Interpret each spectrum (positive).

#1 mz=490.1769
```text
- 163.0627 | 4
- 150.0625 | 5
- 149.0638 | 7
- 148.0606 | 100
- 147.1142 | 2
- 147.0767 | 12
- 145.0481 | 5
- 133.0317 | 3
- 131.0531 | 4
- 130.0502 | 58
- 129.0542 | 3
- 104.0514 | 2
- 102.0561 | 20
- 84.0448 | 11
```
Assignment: Reads as magnesium adduct ion (MgC17H30N4O11+). Observed at 0.3 min.

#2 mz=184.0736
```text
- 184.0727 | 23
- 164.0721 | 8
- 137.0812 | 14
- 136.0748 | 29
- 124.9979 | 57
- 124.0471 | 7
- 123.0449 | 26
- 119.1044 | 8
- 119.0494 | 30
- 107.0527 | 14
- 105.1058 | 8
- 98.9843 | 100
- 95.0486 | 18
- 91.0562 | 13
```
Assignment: Likely Phosphocholine, C[N+](C)(C)CCOP(=O)([O-])O (C5H15NO4P, [M]+). This scan alone may not settle the call. Observed at 0.3 min.
Structure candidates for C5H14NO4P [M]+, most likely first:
- Phosphocholine, C[N+](C)(C)CCOP(=O)([O-])O 0.87
- not listed 0.13
Peaks:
- 98.9843 H4O4P+ (C5H11N lost)
- 184.0727 C5H15NO4P+ (precursor)

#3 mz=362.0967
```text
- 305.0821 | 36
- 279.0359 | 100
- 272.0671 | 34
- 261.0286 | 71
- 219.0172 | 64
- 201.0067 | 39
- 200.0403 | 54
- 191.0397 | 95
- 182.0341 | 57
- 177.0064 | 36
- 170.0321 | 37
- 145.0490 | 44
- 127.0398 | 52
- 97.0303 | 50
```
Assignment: Precursor loses C6H12O6 to 182.0341. Observed at 0.4 min.

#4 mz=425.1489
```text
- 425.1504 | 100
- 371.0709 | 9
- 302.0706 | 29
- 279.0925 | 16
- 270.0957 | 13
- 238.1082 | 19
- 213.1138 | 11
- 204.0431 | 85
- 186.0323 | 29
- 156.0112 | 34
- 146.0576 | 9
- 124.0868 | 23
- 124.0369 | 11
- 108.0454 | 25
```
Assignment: Tentative composition C18H25N4O6S+. Observed at 2.6 min.
Structure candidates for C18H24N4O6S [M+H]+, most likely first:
- Cc1cc(C)nc(NS(=O)(=O)c2ccc(NC3OC(C)C(O)C(O)C3O)cc2)n1 (in silico) 0.15
- not listed 0.85
Peaks:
- 124.0868 C6H10N3+
- 156.0112 C6H6NO2S+
- 186.0323 C6H8N3O2S+
- 204.0431 C6H10N3O3S+
- 213.1138 C12H13N4+
- 238.1082 C12H16NO4+
- 279.0925 C14H17NO3S+•
- 302.0706 C12H16NO6S+
- 425.1504 C18H25N4O6S+ (precursor)

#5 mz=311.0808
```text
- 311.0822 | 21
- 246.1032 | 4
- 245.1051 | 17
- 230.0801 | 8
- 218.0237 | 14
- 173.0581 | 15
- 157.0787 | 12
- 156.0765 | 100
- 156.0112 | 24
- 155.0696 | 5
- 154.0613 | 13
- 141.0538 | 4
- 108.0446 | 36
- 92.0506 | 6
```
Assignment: Likely Sulfadimethoxine, COc1cc(NS(=O)(=O)c2ccc(N)cc2)nc(OC)n1 (C12H14N4O4S, [M+H]+). Class: Benzene and substituted derivatives. Observed at 3.8 min.
Structure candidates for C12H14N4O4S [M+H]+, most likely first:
- Sulfadimethoxine, COc1cc(NS(=O)(=O)c2ccc(N)cc2)nc(OC)n1 0.78
- sulphamoprine, COc1cc(OC)nc(NS(=O)(=O)c2ccc(N)cc2)n1 0.09
- Sulfadoxine, COc1ncnc(NS(=O)(=O)c2ccc(N)cc2)c1OC 0.05
- not listed 0.08
Peaks:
- 108.0446 C6H6NO+
- 154.0613 C6H8N3O2+ from *Nc1cc(OC)nc(OC)n1
- 155.0696 C8H11O3+
- 156.0112 C6H6NO2S+ from *S(=O)(=O)c1ccc(N)cc1
- 156.0765 C6H10N3O2+ from *Nc1cc(OC)nc(OC)n1
- 173.0581 C9H7N3O+•
- 218.0237 C6H8N3O4S+ from *S(=O)(=O)Nc1cc(OC)nc(OC)n1
- 311.0822 C12H15N4O4S+ (precursor)

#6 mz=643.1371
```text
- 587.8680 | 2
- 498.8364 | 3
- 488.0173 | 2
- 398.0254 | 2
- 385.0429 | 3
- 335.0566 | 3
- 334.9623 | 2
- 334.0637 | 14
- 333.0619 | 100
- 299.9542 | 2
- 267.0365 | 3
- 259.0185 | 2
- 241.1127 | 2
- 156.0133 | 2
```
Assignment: Tentative composition C24H28N8NaO8S2+. Observed at 3.9 min.

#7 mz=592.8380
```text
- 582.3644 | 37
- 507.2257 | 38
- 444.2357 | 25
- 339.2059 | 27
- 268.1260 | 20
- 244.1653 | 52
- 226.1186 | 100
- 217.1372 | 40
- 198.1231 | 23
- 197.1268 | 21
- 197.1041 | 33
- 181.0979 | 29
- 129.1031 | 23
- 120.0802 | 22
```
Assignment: Fragments with one fitting formula: 129.1031 C6H13N2O+, 120.0802 C8H10N+. Observed at 4.0 min.

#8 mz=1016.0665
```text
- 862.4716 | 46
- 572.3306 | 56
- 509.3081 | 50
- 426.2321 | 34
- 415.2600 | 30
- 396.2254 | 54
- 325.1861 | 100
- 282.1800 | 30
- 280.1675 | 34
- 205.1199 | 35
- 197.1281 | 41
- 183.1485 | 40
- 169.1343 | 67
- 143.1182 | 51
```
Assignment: Fragments with one fitting formula: 169.1343 C9H17N2O+, 143.1182 C7H15N2O+. Observed at 4.6 min.

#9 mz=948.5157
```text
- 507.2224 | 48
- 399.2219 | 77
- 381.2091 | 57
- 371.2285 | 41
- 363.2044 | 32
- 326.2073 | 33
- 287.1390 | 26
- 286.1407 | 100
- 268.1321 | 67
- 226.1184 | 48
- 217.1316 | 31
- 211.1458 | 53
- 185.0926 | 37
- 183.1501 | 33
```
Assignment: No annotation. Observed at 4.8 min.

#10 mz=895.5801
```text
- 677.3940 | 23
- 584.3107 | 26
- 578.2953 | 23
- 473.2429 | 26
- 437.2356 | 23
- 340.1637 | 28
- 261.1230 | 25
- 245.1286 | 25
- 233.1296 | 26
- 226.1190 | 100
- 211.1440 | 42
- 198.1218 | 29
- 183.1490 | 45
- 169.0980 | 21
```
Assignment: Not annotated. Observed at 4.8 min.

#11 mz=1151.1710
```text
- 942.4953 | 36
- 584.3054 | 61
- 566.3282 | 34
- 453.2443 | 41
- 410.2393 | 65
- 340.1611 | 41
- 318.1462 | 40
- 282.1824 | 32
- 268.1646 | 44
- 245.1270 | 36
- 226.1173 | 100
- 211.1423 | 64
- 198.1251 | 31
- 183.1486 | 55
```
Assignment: Unknown. Observed at 4.9 min.

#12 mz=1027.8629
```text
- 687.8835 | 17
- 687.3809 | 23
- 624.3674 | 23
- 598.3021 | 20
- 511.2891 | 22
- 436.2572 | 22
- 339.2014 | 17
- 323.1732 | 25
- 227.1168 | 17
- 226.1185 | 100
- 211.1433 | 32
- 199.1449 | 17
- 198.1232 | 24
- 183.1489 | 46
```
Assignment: Unassigned. Observed at 5.0 min.

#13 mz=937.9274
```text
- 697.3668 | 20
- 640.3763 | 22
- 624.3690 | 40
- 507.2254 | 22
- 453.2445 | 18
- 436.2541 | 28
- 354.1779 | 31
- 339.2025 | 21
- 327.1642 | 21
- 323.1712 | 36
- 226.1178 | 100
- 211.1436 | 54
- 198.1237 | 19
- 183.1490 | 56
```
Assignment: Unknown. Observed at 5.0 min.

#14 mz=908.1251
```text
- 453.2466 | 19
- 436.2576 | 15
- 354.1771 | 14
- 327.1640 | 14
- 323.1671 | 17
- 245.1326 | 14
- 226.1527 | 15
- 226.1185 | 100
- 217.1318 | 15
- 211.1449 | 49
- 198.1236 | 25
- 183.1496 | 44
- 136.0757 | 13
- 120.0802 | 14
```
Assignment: Fragments with one fitting formula: 136.0757 C8H10NO+, 120.0802 C8H10N+. Observed at 5.1 min.

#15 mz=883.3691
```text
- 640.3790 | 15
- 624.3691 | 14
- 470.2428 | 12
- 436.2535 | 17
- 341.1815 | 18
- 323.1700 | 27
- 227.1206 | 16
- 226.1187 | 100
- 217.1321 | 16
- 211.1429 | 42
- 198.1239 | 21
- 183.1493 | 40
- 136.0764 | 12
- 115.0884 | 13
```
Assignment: Fragments with one fitting formula: 136.0764 C8H10NO+. Observed at 5.1 min.

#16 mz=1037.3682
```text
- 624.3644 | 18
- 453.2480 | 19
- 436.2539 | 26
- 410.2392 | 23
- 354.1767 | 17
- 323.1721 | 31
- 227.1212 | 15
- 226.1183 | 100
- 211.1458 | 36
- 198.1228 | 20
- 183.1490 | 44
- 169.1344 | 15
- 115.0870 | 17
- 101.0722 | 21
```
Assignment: Fragments with one fitting formula: 169.1344 C9H17N2O+, 115.0870 C5H11N2O+. Observed at 5.1 min.

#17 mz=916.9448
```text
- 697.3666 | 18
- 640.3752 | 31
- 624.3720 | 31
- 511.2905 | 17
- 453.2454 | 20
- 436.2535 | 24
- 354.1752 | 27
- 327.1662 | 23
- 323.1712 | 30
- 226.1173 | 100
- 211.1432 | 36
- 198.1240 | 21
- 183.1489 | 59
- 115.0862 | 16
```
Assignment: Fragments with one fitting formula: 115.0862 C5H11N2O+. Observed at 5.1 min.

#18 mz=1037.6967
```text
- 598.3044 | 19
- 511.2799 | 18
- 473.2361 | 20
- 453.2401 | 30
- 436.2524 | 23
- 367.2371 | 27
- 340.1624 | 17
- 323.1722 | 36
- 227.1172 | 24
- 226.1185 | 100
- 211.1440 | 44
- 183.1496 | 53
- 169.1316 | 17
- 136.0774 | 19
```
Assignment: Not annotated. Observed at 5.1 min.

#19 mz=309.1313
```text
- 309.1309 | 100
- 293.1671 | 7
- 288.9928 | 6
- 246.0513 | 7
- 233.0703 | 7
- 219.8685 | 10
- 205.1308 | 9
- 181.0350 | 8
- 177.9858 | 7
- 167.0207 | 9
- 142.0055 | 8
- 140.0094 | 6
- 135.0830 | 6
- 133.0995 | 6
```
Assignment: Tentative composition C14H22NaO6+. Another ion of the same compound would help confirm this. Observed at 5.1 min.

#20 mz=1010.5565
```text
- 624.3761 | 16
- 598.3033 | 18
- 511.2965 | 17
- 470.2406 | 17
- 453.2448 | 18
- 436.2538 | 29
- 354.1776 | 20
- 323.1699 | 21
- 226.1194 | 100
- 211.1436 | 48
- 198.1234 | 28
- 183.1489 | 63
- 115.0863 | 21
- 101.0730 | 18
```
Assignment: Fragments with one fitting formula: 115.0863 C5H11N2O+. Observed at 5.2 min.

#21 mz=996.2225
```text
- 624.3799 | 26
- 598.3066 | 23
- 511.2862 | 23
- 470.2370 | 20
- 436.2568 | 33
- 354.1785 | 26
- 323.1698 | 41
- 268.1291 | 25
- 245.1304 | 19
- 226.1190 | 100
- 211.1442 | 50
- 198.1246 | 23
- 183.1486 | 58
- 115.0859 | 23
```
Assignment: Fragments with one fitting formula: 115.0859 C5H11N2O+. Observed at 5.3 min.

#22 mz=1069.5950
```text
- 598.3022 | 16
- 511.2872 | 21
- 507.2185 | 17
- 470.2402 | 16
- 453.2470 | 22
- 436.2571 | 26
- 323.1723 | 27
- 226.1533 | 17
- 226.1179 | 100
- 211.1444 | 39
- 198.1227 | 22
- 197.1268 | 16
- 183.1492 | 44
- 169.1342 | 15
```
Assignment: Fragments with one fitting formula: 169.1342 C9H17N2O+. Observed at 5.3 min.

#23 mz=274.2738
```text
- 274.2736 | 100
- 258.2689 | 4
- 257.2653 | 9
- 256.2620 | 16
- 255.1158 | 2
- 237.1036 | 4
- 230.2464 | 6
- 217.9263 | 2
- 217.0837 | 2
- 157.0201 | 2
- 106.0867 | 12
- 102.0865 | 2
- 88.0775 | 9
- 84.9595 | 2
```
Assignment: Likely formula C16H35NO2 ([M+H]+, ion C16H36NO2+). Observed at 5.3 min.

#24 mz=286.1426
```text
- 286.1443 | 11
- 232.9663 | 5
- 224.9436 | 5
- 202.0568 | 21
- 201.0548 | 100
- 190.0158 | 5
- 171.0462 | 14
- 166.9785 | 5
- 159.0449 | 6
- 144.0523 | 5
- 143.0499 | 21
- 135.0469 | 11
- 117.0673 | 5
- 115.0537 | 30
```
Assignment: Ion formula C17H20NO3+; adduct and structure open. This scan alone may not settle the call. Observed at 5.5 min.
Peaks:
- 115.0537 C9H7+
- 143.0499 C10H7O+
- 159.0449 C10H7O2+
- 201.0548 C12H9O3+ (C5H11N lost)
- 286.1443 C17H20NO3+ (precursor)

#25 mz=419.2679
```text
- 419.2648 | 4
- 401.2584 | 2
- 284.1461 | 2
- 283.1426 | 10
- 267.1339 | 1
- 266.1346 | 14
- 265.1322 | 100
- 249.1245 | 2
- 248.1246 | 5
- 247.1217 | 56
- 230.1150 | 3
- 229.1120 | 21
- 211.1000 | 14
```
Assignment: Candidate ion formulas, none certain: C19H39N4O4S+ (score 0.10, explains 76%). Observed at 6.1 min.

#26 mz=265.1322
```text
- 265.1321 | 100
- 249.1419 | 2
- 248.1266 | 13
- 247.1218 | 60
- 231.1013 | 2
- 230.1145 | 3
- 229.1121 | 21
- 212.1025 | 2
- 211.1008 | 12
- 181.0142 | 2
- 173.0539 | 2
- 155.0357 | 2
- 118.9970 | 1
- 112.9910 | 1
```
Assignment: Tentative composition C17H17N2O+. This scan alone may not settle the call. Observed at 6.1 min.
Peaks:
- 247.1218 C17H15N2+ (H2O lost)
- 265.1321 C17H17N2O+ (precursor)

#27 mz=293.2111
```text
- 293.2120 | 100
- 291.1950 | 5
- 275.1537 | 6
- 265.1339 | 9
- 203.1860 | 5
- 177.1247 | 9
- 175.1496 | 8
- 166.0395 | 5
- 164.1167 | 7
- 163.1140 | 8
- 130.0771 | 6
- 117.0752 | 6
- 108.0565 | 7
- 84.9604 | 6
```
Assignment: Tentative composition C18H29O3+. This scan alone may not settle the call. Observed at 6.3 min.

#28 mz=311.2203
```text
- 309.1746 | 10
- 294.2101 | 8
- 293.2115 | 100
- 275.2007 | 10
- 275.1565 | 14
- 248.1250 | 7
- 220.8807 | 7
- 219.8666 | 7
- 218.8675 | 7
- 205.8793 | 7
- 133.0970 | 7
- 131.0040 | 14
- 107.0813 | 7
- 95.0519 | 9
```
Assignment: Tentative composition C18H31O4+. This scan alone may not settle the call. Observed at 6.3 min.
Structure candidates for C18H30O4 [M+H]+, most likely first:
- Plymuthipyranone B, CCCCCCCCCC1CC(=O)C(=C(O)CCC)C(=O)O1 0.06
- 5-hydroxy-2-(1-hydroxydodecylidene)cyclohexane-1,3-dione, CCCCCCCCCCCC(O)=C1C(=O)CC(O)CC1=O 0.04
- not listed 0.90
Peaks:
- 275.2007 C18H27O2+ (2 H2O lost)
- 293.2115 C18H29O3+ (H2O lost)

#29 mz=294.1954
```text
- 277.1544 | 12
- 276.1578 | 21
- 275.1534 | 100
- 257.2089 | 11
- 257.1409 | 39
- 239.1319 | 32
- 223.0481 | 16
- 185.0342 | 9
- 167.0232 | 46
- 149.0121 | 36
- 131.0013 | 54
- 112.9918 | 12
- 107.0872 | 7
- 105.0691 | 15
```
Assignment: Fragments with one fitting formula: 105.0691 C8H9+. Observed at 6.4 min.

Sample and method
Organism: Homo sapiens
MS platform: maXis
Sample metadata: clinical group: healthy; material: breast milk; method: positive ESI, C18 RP-UPLC, maXis Impact, 5 uL injection; extract: methanol-water (4:1)
